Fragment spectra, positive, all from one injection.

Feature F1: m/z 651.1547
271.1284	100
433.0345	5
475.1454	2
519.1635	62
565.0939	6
Formula candidates: C23H32N4O16P+ (91% of fragment height). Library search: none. RT 56.8 min. Collision energy 35.

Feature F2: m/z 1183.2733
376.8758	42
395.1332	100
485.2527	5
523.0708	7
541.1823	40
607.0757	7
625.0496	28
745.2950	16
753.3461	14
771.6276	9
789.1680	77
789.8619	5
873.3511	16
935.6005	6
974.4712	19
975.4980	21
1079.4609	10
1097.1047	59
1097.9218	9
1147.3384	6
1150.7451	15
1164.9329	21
Best ion formula, uncertain: C52H56NaO30+. Much of the strong signal is not assigned to this ion. RT 56.3 min. Collision energy 35.

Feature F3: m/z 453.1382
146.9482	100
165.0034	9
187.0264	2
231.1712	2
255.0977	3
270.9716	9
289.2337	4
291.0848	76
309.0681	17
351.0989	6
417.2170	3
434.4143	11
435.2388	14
Precursor loses C6H10O5 to 291.0848. Formula candidates: C15H26N4O10P+ (62% of fragment height). Top candidate: [M+H]+ of C15H25N4O10P. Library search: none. RT 54.9 min. Collision energy 35.

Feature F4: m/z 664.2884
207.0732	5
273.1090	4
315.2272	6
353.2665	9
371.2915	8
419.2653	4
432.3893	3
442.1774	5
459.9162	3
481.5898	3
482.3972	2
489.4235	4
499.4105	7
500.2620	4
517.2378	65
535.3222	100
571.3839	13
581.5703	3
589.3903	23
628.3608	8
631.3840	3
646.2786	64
Precursor loses H2O to 646.2786. Formula candidates: C38H43NNaO8+ (63% of fragment height). Top candidate: [M+Na]+ of C38H43NO8. Under C38H43NNaO8+: fragments: 646.2786 C38H41NNaO7+, 517.2378 C35H33O4+, 442.1774 C29H25NNaO2+, 273.1090 C14H18NaO4+. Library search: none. RT 53.5 min. Collision energy 35.

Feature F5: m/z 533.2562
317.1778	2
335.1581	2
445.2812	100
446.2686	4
Formula candidates: C28H36F3N4OS+ (92% of fragment height). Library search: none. RT 54.9 min. Collision energy 35.

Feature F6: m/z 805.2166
271.0778	92	C10H16NaO7+
272.0653	30	C13H13NaO5+•
313.2036	3
433.1002	13
434.0144	6
475.1299	4
519.1658	100	C29H27O9+
520.2074	70
539.2582	2
540.2884	2
557.2498	8
558.3005	7
773.3933	4
787.3833	6
788.3828	8
Best ion formula, uncertain: C35H42NaO20+. (p = 0.57). RT 53.5 min. Collision energy 35.
Possible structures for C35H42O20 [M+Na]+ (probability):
  0.13 CC(=O)OC1C(C)OC(OCC2OC(Oc3c(-c4ccc(O)cc4)oc4cc(O)cc(O)c4c3=O)C(O)C(O)C2O)C(O)C1OC1OC(C)C(O)C(O)C1O
  0.03 CC(=O)OC1C(O)C(OCC2OC(Oc3c(-c4ccc(O)cc4)oc4cc(O)cc(O)c4c3=O)C(O)C(O)C2O)OC(C)C1OC1OC(C)C(O)C(O)C1O
  0.84 not listed

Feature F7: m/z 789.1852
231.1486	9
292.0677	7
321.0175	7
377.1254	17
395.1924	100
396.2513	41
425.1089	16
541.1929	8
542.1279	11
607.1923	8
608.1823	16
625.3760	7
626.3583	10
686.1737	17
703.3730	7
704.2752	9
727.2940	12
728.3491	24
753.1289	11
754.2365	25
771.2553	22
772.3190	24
Best ion formula, uncertain: C36H37O20+. A better scan would help confirm this. RT 56.7 min. Collision energy 35.

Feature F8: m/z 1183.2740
377.0513	22	C17H13O10+
395.1034	76
413.0977	7
478.9503	6
540.6298	17
541.2401	33
607.2369	21
685.4022	9
727.0987	12
753.3943	15
770.8256	17
788.5245	15
789.2323	100
819.4759	7
935.2534	26
983.1608	11	C40H39O29+
1000.9570	6
1097.1150	32
1140.4312	9
1146.6920	24
1147.3065	16
1165.2892	9
Best ion formula, uncertain: C52H56NaO30+. (p = 0.57). RT 56.4 min. Collision energy 35.

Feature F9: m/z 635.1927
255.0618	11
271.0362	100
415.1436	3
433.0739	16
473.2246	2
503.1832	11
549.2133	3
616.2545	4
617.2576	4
Formula candidates: C25H35N2O17+ (78% of fragment height). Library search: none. RT 53.9 min. Collision energy 35.

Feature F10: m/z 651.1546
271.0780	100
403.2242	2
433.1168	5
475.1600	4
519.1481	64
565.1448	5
Composition C29H31O17+; not identified further. A better scan would help confirm this. RT 54.5 min. Collision energy 35.

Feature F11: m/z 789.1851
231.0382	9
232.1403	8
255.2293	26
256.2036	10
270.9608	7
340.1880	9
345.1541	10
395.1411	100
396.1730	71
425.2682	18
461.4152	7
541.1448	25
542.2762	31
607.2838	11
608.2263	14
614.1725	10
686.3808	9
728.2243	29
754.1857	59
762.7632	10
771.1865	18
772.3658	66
Best ion formula, uncertain: C36H37O20+. A better scan would help confirm this. RT 56.7 min. Collision energy 35.

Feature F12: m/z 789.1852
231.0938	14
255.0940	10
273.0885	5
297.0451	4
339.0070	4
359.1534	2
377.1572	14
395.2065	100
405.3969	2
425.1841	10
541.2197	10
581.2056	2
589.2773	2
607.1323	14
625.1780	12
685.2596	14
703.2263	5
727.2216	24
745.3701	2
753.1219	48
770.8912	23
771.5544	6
Best ion formula, uncertain: C36H37O20+. A better scan would help confirm this. RT 56.7 min. Collision energy 35.

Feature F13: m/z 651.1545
271.0607	100	C15H11O5+
272.1232	13
403.2645	2
433.0985	5	C17H21O13+
475.1216	3
519.1916	68
520.3036	12
565.1238	5
Composition C29H31O17+; not identified further. A better scan would help confirm this. (p = 0.98). RT 54.6 min. Collision energy 35.

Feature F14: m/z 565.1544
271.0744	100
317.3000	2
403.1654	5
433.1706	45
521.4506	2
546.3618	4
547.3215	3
Formula candidates: C20H30N4O13P+ (74% of fragment height). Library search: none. RT 53.9 min. Collision energy 35.

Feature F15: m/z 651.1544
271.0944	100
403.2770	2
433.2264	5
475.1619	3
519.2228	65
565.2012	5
Composition C29H31O17+; not identified further. A better scan would help confirm this. RT 54.5 min. Collision energy 35.

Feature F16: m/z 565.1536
271.0955	100	C16H15O4+
403.2332	3
433.1750	43
547.3031	2
[M+H]+ of C26H28O14; a weak lead is Apiin, O=c1cc(-c2ccc(O)cc2)oc2cc(OC3OC(CO)C(O)C(O)C3OC3OCC(O)(CO)C3O)cc(O)c12 or something close to it. A better scan would help confirm this. (p = 0.61). RT 53.3 min. Collision energy 35.
Possible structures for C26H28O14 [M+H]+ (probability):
  0.42 Apiin, O=c1cc(-c2ccc(O)cc2)oc2cc(OC3OC(CO)C(O)C(O)C3OC3OCC(O)(CO)C3O)cc(O)c12
  0.58 not listed

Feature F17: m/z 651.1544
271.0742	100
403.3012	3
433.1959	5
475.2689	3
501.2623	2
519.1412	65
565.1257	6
Formula candidates: C23H32N4O16P+ (79% of fragment height). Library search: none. RT 53.4 min. Collision energy 35.

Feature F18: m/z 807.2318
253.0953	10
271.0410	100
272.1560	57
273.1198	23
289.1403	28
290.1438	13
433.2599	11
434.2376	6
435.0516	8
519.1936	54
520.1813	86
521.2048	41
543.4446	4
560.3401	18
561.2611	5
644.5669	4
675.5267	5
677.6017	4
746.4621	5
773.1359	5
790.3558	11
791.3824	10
Best ion formula, uncertain: C35H44NaO20+. RT 54.8 min. Collision energy 35.

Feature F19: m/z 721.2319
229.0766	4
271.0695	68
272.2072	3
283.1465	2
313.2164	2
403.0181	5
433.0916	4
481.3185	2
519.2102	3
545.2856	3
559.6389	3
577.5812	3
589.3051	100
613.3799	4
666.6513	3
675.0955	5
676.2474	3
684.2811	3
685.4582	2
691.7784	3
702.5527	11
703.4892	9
No formula scored well. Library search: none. RT 53.5 min. Collision energy 35.

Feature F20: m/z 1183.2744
342.9714	15
359.0800	24	C9H20NaO13+
395.0663	78
407.1743	15	C14H31O13+
443.1006	8	C13H24NaO15+
532.7244	5
541.3044	16
563.2064	15
685.2351	8
753.0833	15
771.3199	15
789.2229	100
798.6380	7
873.2708	5	C47H46NaO15+
916.9664	7
935.5415	14
965.2614	10
1097.2878	17
1138.4268	13
1139.6288	10
1147.6896	11
1165.2810	25
Best ion formula, uncertain: C52H56NaO30+. (p = 0.57). RT 56.3 min. Collision energy 35.

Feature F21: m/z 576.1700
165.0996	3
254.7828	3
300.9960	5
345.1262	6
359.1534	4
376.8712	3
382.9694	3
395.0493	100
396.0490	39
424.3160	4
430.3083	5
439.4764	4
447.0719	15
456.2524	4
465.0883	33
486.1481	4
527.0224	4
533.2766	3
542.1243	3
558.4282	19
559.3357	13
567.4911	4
Formula candidates: C27H30NO13+ (52% of fragment height). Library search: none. RT 56.8 min. Collision energy 35.

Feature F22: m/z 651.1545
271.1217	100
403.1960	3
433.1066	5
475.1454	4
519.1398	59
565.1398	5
Formula candidates: C23H32N4O16P+ (92% of fragment height). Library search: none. RT 55.6 min. Collision energy 35.

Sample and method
Listed for the study as a whole: Petroselinum crispum, blank sample
MS platform: LTQ-FT (Thermo Fisher Scientific)
Sample: organism: Petroselinum crispum; tissue: shoot; treatment: cultivation shelf grown; cultivar: Paramount
Title: LC-MS analysis of parsley
